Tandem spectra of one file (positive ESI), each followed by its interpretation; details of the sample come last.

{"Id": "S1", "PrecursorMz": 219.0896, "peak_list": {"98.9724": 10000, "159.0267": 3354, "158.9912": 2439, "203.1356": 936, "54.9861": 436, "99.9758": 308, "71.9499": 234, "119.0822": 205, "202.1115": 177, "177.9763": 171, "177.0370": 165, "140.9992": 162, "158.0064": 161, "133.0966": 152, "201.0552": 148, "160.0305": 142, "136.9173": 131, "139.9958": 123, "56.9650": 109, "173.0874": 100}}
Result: Reads as metal adduct ion. Elutes at 11 s.

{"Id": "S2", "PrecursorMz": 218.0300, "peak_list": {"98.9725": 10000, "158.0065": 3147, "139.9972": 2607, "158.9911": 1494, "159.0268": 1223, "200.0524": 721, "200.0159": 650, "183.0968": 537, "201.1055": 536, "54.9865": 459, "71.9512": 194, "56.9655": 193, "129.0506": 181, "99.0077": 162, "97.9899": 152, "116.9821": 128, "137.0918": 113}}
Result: Probably not a sample metabolite as such: calcium adduct ion, CaC6H12NO5+. Elutes at 14 s.

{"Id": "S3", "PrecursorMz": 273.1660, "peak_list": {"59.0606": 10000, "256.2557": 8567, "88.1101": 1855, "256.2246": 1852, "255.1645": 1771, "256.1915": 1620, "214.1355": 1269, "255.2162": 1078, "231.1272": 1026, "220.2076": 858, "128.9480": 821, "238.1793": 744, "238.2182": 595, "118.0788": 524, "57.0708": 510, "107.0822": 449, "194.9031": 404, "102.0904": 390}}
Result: Small ions: 59.0606 C2H7N2+, 57.0708 C4H9+. Elutes at 17 s.

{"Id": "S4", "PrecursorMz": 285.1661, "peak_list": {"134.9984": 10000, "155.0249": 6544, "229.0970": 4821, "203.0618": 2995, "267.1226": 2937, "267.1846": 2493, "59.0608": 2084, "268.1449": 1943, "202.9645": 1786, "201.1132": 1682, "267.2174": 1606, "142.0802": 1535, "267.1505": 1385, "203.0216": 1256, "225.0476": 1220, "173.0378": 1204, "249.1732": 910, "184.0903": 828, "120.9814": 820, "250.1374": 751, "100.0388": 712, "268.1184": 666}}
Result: Probably not a sample metabolite as such: calcium adduct ion, CaC13H29N2S+. Elutes at 22 s.

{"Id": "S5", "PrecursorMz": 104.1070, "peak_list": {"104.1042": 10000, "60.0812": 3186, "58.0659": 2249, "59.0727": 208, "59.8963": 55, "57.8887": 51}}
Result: Mass differences fit C2H6O to 58.0659. Small ions: 60.0812 C3H10N+, 58.0659 C3H8N+. Tentative formulas, best first: C5H14NO+, score 0.48. Elutes at 22 s.

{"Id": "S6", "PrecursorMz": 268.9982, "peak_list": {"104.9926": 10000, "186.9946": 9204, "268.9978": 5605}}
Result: Probably not a sample metabolite as such: salt cluster ion, C6H9O6Na4+. Elutes at 23 s.

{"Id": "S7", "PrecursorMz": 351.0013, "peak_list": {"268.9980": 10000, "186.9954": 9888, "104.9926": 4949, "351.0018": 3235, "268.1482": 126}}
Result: Probably not a sample metabolite as such: salt cluster ion, C8H12O8Na5+. Elutes at 23 s.

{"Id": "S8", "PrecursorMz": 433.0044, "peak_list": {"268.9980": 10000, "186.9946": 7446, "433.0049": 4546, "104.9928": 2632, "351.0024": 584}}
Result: Probably not a sample metabolite as such: salt cluster ion, C10H15O10Na6+. Elutes at 23 s.

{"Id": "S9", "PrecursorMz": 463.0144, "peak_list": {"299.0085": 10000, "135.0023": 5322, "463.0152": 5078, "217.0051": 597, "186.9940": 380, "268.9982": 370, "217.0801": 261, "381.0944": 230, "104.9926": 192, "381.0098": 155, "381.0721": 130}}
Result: Tentative formulas, best first: C11H17N2O14P2+, score 0.32. Elutes at 24 s.

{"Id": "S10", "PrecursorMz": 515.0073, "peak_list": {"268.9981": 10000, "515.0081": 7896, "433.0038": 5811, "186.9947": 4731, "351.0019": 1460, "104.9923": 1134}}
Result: Probably not a sample metabolite as such: salt cluster ion, C12H18O12Na7+. Elutes at 24 s.

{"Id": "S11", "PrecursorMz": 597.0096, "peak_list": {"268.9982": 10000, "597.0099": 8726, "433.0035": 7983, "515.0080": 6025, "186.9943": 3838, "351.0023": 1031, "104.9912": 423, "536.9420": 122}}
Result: Probably not a sample metabolite as such: salt cluster ion, C14H21O14Na8+. Elutes at 24 s.

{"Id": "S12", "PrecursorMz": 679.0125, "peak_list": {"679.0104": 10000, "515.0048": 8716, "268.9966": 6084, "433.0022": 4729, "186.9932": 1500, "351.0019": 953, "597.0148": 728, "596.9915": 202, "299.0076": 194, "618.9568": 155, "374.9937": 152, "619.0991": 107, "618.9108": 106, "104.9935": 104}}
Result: Probably not a sample metabolite as such: salt cluster ion, C16H24O16Na9+. Elutes at 24 s.

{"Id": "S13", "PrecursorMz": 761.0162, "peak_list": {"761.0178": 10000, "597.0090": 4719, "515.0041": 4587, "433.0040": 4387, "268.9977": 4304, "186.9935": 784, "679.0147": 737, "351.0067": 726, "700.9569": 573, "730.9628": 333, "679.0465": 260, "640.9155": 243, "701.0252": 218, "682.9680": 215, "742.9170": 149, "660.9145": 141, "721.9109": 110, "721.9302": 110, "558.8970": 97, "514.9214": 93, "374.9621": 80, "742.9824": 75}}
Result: Probably not a sample metabolite as such: salt cluster ion, C18H27O18Na10+. Elutes at 25 s.

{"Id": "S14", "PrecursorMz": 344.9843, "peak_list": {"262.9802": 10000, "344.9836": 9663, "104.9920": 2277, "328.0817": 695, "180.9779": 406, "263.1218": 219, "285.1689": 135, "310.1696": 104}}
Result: Tentative formulas, best first: C11H9N2O7S2+, score 0.27. Elutes at 26 s.

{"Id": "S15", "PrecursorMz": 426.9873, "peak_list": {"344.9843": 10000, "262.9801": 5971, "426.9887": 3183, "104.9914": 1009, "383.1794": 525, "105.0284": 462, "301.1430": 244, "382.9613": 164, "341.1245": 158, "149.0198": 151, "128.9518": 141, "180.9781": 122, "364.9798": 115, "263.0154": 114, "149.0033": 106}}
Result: Reads as inorganic or metal-containing ion. Elutes at 27 s.

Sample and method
Organism: Homo sapiens
Sample metadata: run type: standard; method: reversed-phase LC-MS positive mode QTOF; material: lipid standards
Dataset: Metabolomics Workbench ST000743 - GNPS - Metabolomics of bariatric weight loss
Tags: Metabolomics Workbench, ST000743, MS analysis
